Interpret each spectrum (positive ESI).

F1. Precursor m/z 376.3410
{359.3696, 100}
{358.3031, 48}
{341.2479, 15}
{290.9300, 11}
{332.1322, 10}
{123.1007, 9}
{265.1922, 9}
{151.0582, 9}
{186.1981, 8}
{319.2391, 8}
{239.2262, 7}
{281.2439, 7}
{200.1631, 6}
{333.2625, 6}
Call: Tentative composition C21H46NO4+. This scan alone may not settle the call. Observed at 1848 s.

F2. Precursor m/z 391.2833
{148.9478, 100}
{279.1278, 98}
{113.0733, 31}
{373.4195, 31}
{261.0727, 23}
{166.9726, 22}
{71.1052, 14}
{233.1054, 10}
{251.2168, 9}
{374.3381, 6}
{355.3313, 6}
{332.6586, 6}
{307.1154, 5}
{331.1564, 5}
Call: Tentative composition C24H39O4+. This scan alone may not settle the call. Much of the strong signal is not assigned to this ion. Observed at 1851 s.

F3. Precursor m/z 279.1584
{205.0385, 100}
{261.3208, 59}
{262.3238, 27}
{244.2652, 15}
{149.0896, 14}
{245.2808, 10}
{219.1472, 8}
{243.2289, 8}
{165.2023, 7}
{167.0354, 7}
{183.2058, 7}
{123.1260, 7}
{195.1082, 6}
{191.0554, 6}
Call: The ion is C16H23O4+. This scan alone may not settle the call. Observed at 1864 s.

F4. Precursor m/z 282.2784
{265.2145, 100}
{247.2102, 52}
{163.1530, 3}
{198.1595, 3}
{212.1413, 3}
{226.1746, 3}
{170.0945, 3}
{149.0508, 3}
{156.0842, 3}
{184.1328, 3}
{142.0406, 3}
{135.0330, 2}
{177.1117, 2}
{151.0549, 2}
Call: The ion is C18H36NO+. This scan alone may not settle the call. Much of the strong signal is not assigned to this ion. Observed at 1865 s.

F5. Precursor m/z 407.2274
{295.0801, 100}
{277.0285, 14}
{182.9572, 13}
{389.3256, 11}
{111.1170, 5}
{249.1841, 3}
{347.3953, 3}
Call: The ion is C20H39O4S2+. This scan alone may not settle the call. Much of the strong signal is not assigned to this ion. Observed at 1867 s.

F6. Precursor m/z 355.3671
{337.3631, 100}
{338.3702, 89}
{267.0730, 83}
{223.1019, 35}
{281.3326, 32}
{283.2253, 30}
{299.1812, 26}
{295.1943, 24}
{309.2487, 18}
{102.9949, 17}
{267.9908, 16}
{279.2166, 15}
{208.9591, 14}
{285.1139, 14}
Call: Likely siloxane background ion. This scan alone may not settle the call. (p = 0.93). Observed at 1877 s.

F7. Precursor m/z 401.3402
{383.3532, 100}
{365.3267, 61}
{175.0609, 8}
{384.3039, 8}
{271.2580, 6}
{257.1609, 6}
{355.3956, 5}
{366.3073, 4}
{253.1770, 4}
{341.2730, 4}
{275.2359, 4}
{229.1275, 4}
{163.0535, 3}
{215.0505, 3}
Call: Tentative composition C27H45O2+. This scan alone may not settle the call. Observed at 1885 s.

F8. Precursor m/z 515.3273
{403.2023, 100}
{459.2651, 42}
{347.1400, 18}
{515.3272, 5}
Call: C31H48O4P+; most likely C31H47O4P as [M+H]+. No structure assigned. (p = 0.85). Observed at 1893 s.
Peaks: 515.3272 C31H48O4P+ precursor; 459.2651 C27H40O4P+ (loss of C4H8); 403.2023 C23H32O4P+; 347.1400 C19H24O4P+

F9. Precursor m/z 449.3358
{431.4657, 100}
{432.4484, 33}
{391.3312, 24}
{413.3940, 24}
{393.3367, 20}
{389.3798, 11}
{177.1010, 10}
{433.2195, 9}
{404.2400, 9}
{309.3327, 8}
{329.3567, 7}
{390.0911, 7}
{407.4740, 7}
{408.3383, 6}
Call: Tentative composition C26H45N2O4+. This scan alone may not settle the call. Observed at 1912 s.

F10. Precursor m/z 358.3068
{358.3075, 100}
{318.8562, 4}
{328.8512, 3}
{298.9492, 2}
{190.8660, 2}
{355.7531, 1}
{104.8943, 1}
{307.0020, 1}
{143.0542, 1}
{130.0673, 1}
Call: The ion is C22H41NNaO+. Another ion of the same compound would help confirm this. Observed at 1919 s.

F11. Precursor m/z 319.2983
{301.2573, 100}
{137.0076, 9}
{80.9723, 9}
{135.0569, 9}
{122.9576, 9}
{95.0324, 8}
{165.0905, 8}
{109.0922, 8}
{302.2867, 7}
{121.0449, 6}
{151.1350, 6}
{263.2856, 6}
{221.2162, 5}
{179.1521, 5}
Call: The ion is C22H39O+. This scan alone may not settle the call. Much of the strong signal is not assigned to this ion. Observed at 1921 s.

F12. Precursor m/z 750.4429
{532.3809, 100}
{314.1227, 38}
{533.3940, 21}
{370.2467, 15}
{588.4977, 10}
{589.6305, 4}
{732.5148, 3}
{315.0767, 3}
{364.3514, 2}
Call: C44H61N3NaO6+; most likely C44H61N3O6 as [M+Na]+. No structure assigned. This scan alone may not settle the call. (p = 0.80). Observed at 1926 s.
Chance of each structure for C44H61N3O6 [M+Na]+: CC(C)(C)c1cc(Cn2c(=O)n(Cc3cc(C(C)(C)C)c(O)c(C(C)(C)C)c3)c(=O)n(Cc3cc(C(C)(C)C)c(O)c(C(C)(C)C)c3)c2=O)ccc1O (0.17); none of these (0.83)
Peaks: 532.3809 C38H48N2+•; 314.1227 C15H19N2NaO4+•

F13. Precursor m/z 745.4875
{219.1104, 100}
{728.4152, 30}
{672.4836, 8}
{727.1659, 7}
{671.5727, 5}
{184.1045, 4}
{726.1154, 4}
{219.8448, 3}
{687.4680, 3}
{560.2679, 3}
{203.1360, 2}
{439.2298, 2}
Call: Tentative composition C44H65N4O6+. Another ion of the same compound would help confirm this. (p = 0.71). Observed at 1930 s.

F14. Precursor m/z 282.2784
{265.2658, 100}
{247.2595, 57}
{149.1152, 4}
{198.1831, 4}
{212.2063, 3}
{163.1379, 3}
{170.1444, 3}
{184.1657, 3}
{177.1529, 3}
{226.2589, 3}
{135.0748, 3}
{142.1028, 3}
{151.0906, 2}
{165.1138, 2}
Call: The ion is C18H36NO+. This scan alone may not settle the call. Much of the strong signal is not assigned to this ion. Observed at 1933 s.

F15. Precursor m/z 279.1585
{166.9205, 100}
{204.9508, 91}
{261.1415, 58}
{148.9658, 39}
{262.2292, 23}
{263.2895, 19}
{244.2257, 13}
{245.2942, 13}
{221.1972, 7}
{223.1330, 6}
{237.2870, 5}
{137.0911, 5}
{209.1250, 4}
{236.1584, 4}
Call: The ion is C16H23O4+. This scan alone may not settle the call. Much of the strong signal is not assigned to this ion. Observed at 1939 s.

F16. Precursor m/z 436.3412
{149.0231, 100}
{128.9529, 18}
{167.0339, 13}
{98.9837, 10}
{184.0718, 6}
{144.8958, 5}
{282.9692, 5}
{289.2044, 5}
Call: Tentative composition C26H46NO4+. (p = 0.79). Observed at 1942 s.
Chance of each structure for C26H42O4 [M+NH4]+: Dinonyl phthalate, CCCCCCCCCOC(=O)c1ccccc1C(=O)OCCCCCCCCC (0.17); 2-octadecoxycarbonylbenzoic acid, CCCCCCCCCCCCCCCCCCOC(=O)c1ccccc1C(=O)O (0.07); Octyl decyl phthalate, CCCCCCCCCCOC(=O)c1ccccc1C(=O)OCCCCCCCC (0.05); 2-(16-methylheptadecan-7-yloxycarbonyl)benzoic acid, CCCCCCC(CCCCCCCCC(C)C)OC(=O)c1ccccc1C(=O)O (0.04); 2-(11-methylheptadecoxycarbonyl)benzoic acid, CCCCCCC(C)CCCCCCCCCCOC(=O)c1ccccc1C(=O)O (0.04); none of these (0.63)
Peaks: 167.0339 C8H7O4+; 149.0231 C8H5O3+

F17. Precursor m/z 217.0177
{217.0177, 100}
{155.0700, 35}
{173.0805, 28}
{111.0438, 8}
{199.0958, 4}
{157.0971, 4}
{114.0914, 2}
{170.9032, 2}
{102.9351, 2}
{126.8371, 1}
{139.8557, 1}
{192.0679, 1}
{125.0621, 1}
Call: Low-mass fragments fit 111.0438 C6H7O2+. Observed at 1947 s.

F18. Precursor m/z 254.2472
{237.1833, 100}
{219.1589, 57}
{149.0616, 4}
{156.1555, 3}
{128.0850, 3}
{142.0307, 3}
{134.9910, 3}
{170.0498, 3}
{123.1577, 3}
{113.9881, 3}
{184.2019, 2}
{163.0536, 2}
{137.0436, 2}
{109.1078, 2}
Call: The ion is C16H32NO+. This scan alone may not settle the call. Much of the strong signal is not assigned to this ion. Observed at 1952 s.

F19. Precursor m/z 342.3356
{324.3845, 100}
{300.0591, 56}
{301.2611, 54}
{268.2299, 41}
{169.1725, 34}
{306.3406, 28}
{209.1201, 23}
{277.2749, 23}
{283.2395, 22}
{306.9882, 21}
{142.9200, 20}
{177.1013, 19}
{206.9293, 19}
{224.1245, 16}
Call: Tentative composition C21H44NO2+. Observed at 1961 s.

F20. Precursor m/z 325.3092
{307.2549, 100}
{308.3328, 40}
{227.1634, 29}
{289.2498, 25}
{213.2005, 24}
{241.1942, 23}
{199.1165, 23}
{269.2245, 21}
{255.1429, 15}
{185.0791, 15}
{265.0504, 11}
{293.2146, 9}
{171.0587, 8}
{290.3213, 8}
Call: Tentative composition C21H41O2+. This scan alone may not settle the call. Much of the strong signal is not assigned to this ion. Observed at 1962 s.

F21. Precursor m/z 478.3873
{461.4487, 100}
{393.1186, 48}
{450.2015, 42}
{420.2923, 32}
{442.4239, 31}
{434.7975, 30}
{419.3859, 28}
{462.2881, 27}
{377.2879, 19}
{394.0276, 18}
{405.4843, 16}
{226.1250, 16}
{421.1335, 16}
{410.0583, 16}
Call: Tentative composition C29H52NO4+. Observed at 1965 s.

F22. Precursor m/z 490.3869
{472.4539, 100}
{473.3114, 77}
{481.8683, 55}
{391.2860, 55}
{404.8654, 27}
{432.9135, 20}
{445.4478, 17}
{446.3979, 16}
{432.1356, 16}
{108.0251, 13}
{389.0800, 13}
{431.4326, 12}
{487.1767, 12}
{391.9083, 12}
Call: Tentative composition C30H52NO4+. This scan alone may not settle the call. Observed at 1974 s.

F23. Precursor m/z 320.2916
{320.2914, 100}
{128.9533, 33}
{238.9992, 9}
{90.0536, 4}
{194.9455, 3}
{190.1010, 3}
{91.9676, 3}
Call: Tentative composition C19H39NNaO+. Another ion of the same compound would help confirm this. Observed at 1983 s.

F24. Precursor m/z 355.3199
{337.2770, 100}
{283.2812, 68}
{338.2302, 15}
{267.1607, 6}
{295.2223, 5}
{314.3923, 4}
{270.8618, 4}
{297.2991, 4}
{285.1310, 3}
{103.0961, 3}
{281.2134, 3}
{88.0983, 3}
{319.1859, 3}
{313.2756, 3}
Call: The ion is C22H43O3+. This scan alone may not settle the call. Much of the strong signal is not assigned to this ion. Observed at 1986 s.

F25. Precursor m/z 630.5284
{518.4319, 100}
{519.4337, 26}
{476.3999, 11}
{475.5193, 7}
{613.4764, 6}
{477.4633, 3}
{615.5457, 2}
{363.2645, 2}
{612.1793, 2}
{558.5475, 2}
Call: Likely inorganic or metal-containing ion. This scan alone may not settle the call. (p = 0.78). Observed at 1996 s.

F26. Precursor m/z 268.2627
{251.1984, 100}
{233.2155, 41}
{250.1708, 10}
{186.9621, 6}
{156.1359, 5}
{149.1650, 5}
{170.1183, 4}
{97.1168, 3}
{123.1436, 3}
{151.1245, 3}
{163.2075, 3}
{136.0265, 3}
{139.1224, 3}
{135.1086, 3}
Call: The ion is C17H34NO+. This scan alone may not settle the call. Much of the strong signal is not assigned to this ion. Observed at 1999 s.

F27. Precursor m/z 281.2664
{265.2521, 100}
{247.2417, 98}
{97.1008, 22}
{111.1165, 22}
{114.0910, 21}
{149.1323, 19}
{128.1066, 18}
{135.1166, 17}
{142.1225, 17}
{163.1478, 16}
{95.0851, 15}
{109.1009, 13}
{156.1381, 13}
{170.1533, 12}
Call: No annotation. Observed at 1999 s.

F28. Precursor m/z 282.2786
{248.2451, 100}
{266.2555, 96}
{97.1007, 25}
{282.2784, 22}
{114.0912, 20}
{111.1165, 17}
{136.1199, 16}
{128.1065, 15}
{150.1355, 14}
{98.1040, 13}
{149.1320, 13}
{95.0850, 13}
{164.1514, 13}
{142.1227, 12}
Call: The ion is C18H36NO+. Much of the strong signal is not assigned to this ion. Observed at 2001 s.

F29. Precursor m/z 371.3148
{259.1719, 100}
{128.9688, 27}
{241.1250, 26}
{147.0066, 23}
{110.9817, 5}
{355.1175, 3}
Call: The ion is C22H43O4+. This scan alone may not settle the call. Much of the strong signal is not assigned to this ion. Observed at 2005 s.

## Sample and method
Organism: Homo sapiens
Acquired on: LTQ Orbitrap Velos
Run details: material: Calu-3 2B4 cells; method: lipidomics, positive mode; time: 3 hours; treatment: MERS-CoV delta16 mutant infection
Title: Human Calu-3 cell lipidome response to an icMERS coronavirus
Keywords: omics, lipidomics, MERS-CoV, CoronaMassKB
